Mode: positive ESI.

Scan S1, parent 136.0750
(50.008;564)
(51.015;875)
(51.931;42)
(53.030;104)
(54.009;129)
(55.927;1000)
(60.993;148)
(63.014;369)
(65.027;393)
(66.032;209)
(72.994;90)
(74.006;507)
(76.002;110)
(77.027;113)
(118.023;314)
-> Best ion formula, uncertain: C8H10NO+. Some main peaks are unassigned, so the spectrum may be mixed. RT 1.0 min.

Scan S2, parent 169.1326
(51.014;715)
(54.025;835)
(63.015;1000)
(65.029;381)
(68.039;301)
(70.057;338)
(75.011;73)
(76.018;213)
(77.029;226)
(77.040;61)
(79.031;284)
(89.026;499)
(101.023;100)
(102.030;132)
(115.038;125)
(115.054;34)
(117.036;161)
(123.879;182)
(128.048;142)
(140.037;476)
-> Best ion formula, uncertain: C9H17N2O+. Another ion of the same compound would help confirm this. Some main peaks are unassigned, so the spectrum may be mixed. RT 1.1 min.

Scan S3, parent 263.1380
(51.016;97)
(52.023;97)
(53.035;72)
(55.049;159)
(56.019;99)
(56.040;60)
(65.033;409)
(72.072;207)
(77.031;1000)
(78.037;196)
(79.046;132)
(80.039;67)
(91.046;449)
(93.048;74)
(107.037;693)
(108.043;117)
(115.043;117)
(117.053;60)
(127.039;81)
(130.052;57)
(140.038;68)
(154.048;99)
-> Ion formula C14H19N2O3+; adduct and structure open. This scan alone may not settle the call. Some main peaks are unassigned, so the spectrum may be mixed. RT 1.1 min.

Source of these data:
Organism: Antarctic bacteria
Instrument: Agilent QTOF
Sample: medium: M2
Data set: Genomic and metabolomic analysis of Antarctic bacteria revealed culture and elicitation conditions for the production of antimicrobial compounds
Tags: Metabolome, Antarctic, Bacteria
